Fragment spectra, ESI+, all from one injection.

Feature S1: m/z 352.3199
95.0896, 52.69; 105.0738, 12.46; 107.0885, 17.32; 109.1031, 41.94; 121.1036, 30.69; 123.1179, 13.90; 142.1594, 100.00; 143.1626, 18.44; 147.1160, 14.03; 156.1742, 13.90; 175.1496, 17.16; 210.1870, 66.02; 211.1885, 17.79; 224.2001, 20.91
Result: The ion is C22H42NO2+. A better scan would help confirm this. Observed at 7.0 min.

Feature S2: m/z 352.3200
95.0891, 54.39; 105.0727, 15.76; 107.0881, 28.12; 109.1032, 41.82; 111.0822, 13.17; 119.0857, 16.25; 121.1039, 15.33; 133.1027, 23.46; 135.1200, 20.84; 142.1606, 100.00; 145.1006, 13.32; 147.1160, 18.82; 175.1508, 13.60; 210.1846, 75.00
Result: The ion is C22H42NO2+. A better scan would help confirm this. Observed at 7.0 min.

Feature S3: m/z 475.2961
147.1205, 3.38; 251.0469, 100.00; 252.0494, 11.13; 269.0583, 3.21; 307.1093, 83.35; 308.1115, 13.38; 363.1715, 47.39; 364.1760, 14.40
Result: Ion C28H44O4P+, likely [M+H]+ of C28H43O4P; structure open. Class: Organic phosphoric acids and derivatives. Observed at 7.1 min.
Ranked candidates for C28H43O4P [M+H]+: bis(2,4-ditert-butylphenyl) hydrogen phosphate, CC(C)(C)c1ccc(OP(=O)(O)Oc2ccc(C(C)(C)C)cc2C(C)(C)C)c(C(C)(C)C)c1, p=0.30 | bis(2,6-ditert-butylphenyl) hydrogen phosphate, CC(C)(C)c1cccc(C(C)(C)C)c1OP(=O)(O)Oc1c(C(C)(C)C)cccc1C(C)(C)C, p=0.07 | CC(C)(C)CC(C)(C)c1ccc(OP(=O)(O)Oc2ccc(C(C)(C)CC(C)(C)C)cc2)cc1, p=0.04 | bis(3,5-ditert-butylphenyl) hydrogen phosphate, CC(C)(C)c1cc(OP(=O)(O)Oc2cc(C(C)(C)C)cc(C(C)(C)C)c2)cc(C(C)(C)C)c1, p=0.03 | not listed, p=0.56

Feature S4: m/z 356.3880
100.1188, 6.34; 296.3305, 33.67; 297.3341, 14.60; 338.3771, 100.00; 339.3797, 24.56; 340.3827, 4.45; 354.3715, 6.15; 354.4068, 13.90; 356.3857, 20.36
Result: The ion is C23H50NO+. A better scan would help confirm this. Observed at 7.2 min.

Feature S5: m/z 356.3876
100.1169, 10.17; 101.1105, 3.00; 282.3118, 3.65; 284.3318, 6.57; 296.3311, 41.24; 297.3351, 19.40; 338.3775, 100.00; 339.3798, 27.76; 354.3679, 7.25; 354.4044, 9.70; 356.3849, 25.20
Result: Ion C23H50NO+, likely [M+H]+ of C23H49NO; structure open. Observed at 7.2 min.

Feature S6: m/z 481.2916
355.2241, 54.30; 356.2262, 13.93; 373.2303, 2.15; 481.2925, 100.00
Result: Ion C28H42NaO5+, likely [M+Na]+ of C28H42O5; structure open. Observed at 7.3 min.
Ranked candidates for C28H42O5 [M+Na]+: Chaxine B, CC(C)C(C)C=CC(C)C1CCC2C(=CC(=O)OC3(C)CCC(O)CC3=O)C(=O)CCC21C, p=0.30 | CC(C)C(C)C=CC(C)C1CCC2C(=CC(=O)OC3CCC(C)(O)C(=O)C3)C(=O)CCC21C, p=0.03 | not listed, p=0.67

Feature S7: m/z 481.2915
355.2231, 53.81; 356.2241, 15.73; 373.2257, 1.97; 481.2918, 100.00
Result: Best ion formula, uncertain: C28H42NaO5+. A better scan would help confirm this. Observed at 7.3 min.

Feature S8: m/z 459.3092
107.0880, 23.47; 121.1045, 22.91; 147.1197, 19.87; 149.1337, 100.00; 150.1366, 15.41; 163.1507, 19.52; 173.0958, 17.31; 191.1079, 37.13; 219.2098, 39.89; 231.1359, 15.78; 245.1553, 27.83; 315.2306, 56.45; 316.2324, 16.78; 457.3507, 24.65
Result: The ion is C28H43O5+. A better scan would help confirm this. Observed at 7.3 min.

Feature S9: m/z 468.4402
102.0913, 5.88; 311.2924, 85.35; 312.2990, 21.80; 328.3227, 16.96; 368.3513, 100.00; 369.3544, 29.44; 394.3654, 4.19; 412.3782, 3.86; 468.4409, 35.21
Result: The ion is C29H58NO3+. A better scan would help confirm this. Observed at 7.3 min.

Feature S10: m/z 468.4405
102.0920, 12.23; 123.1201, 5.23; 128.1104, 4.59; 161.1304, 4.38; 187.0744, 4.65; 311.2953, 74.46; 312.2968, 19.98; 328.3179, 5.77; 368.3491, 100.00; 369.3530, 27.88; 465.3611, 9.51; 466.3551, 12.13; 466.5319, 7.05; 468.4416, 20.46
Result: The ion is C29H58NO3+. A better scan would help confirm this. Observed at 7.4 min.

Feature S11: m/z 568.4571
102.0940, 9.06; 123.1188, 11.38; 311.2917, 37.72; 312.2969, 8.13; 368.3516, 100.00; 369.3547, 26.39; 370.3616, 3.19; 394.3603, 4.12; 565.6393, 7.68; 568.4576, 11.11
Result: Best ion formula, uncertain: C33H62NO6+. A better scan would help confirm this. Observed at 7.4 min.

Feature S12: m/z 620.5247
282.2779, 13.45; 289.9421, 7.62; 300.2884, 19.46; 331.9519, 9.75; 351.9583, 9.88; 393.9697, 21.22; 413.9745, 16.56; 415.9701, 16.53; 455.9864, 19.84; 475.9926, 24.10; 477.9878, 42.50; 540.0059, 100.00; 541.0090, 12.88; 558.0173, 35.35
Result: Best ion formula, uncertain: C38H70NO5+. Some main peaks are unassigned, so the spectrum may be mixed. Observed at 7.4 min.

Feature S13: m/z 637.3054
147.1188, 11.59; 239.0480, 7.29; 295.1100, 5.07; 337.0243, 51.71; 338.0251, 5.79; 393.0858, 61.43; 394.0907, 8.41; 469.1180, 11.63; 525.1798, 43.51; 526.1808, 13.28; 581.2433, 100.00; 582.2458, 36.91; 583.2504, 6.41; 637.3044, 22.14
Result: Best ion formula, uncertain: C33H51O8P2+. Observed at 7.5 min.
Ranked candidates for C33H50O8P2 [M+H]+: CC(C)(C)c1ccc(OP2(=O)OCC3(CO2)COP(=O)(Oc2ccc(C(C)(C)C)cc2C(C)(C)C)OC3)c(C(C)(C)C)c1, p=0.47 | not listed, p=0.53

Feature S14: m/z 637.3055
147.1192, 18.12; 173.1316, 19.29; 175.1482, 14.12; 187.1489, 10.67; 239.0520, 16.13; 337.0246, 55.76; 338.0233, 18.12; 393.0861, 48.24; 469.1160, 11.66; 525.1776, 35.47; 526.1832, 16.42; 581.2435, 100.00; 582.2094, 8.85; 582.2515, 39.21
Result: Best ion formula, uncertain: C33H51O8P2+. Observed at 7.6 min.
Ranked candidates for C33H50O8P2 [M+H]+: CC(C)(C)c1ccc(OP2(=O)OCC3(CO2)COP(=O)(Oc2ccc(C(C)(C)C)cc2C(C)(C)C)OC3)c(C(C)(C)C)c1, p=0.47 | not listed, p=0.53

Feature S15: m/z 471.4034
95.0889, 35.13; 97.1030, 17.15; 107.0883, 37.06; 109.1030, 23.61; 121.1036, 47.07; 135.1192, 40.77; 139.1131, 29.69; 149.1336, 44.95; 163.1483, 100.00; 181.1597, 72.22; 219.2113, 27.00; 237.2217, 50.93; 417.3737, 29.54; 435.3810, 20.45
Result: [M+H]+ of C28H54O5; a weak lead is 14-(14-hydroxytetradecanoyloxy)tetradecanoic acid, O=C(O)CCCCCCCCCCCCCOC(=O)CCCCCCCCCCCCCO or something close to it. Observed at 7.9 min.

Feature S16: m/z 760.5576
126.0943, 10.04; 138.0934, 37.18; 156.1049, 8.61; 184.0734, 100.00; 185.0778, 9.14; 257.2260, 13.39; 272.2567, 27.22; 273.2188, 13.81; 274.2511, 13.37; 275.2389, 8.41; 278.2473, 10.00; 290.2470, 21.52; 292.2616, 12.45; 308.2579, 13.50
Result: Unknown. Observed at 7.9 min.

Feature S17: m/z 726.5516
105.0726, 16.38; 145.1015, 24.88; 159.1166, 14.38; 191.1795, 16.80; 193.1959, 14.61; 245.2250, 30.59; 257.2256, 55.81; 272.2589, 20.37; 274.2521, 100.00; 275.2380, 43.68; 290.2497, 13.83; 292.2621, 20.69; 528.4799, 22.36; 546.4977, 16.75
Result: Ion C41H76NO9+, likely [M+H]+ of C41H75NO9; structure open. Class: Sphingolipids. Observed at 8.0 min.

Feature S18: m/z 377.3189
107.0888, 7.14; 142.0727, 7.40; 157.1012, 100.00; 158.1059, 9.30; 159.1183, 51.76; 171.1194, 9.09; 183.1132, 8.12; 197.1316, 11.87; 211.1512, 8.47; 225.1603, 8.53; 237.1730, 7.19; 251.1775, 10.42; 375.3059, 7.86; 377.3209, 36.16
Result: Best ion formula, uncertain: C28H41+. A better scan would help confirm this. Observed at 8.0 min.

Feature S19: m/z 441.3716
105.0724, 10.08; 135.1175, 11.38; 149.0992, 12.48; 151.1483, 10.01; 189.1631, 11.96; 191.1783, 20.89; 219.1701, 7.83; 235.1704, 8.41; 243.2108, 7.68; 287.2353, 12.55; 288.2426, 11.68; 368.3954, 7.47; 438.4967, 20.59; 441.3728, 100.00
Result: Best ion formula, uncertain: C30H49O2+. Observed at 8.2 min.

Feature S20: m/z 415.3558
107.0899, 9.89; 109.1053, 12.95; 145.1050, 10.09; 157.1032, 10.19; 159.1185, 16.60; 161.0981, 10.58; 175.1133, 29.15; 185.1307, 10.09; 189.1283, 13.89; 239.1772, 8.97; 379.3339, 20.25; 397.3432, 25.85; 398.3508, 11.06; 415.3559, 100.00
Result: Fragments with one fitting formula: 159.1185 C12H15+. Observed at 8.4 min.

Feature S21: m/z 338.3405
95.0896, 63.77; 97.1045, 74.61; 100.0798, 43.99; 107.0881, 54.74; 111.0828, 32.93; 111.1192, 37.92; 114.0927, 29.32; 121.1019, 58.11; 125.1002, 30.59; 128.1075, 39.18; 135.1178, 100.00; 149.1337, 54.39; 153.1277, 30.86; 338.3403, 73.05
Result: Fragments with one fitting formula: 135.1178 C10H15+, 121.1019 C9H13+, 114.0927 C6H12NO+. Observed at 8.4 min.

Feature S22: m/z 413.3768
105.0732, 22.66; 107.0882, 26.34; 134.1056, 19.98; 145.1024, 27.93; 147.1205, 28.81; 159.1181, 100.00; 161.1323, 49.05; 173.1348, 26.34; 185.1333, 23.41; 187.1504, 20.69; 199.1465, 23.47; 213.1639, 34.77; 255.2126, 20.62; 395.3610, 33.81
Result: The ion is C29H49O+. Observed at 8.5 min.

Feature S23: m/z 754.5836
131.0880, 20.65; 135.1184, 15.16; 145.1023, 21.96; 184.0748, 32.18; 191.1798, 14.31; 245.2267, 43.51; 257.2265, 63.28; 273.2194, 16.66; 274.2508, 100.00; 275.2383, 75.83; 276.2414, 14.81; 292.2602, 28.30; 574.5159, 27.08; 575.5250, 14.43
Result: Fragments with one fitting formula: 145.1023 C11H13+, 135.1184 C10H15+. Observed at 8.5 min.

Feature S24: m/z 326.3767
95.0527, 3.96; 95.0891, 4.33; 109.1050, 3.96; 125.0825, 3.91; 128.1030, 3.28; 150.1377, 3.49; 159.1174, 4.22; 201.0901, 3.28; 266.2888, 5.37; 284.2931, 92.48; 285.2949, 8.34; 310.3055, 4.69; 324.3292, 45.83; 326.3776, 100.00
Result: Best ion formula, uncertain: C22H48N+. A better scan would help confirm this. Observed at 8.5 min.

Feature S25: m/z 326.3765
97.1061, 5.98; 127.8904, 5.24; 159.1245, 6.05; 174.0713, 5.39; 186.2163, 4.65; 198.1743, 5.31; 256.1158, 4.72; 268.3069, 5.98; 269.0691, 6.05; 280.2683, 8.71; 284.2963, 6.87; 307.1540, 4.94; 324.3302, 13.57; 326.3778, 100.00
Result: Best ion formula, uncertain: C22H48N+. A better scan would help confirm this. Observed at 8.6 min.

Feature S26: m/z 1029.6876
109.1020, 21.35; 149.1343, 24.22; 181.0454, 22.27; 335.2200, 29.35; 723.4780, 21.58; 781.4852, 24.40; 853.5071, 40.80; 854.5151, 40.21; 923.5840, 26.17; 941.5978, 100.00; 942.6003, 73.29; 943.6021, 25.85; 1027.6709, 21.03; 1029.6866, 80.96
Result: Fragments with one fitting formula: 149.1343 C11H17+, 109.1020 C8H13+. Observed at 8.6 min.

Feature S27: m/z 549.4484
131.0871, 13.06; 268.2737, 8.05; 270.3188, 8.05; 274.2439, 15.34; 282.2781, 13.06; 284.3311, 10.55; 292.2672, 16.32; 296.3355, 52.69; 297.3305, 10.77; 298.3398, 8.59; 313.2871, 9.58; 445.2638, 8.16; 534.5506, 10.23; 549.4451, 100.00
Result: Fragments with one fitting formula: 131.0871 C10H11+. Observed at 8.7 min.

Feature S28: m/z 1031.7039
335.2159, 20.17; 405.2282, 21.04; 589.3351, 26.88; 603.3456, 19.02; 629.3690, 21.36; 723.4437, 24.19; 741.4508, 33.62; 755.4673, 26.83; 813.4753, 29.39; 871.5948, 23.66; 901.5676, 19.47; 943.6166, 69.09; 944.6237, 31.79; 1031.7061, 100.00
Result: Best ion formula, uncertain: C61H101NaO9P+. Another ion of the same compound would help confirm this. Observed at 8.9 min.

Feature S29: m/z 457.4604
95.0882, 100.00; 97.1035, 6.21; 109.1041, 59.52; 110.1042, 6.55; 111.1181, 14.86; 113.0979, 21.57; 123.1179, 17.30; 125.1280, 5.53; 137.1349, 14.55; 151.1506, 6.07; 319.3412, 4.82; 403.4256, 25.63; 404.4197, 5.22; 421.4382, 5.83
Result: Best ion formula, uncertain: C29H61O3+. Some main peaks are unassigned, so the spectrum may be mixed. Observed at 9.0 min.

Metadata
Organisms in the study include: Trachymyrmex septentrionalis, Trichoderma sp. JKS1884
Acquired on: maXis
Study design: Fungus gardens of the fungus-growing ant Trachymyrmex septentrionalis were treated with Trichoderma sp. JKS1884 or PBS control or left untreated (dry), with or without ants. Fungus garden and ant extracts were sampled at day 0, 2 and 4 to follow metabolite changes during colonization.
Sample: time: day 0; treatment: Trichoderma sp. JKS1884; material: fungus garden; extract: dichloromethane:methanol 2:1
Title: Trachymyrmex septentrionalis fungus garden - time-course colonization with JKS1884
Tags: Fungal garden, Ants, Trachymyrmex septentrionalis, Fungus-growing ants, Trichoderma sp.
Repository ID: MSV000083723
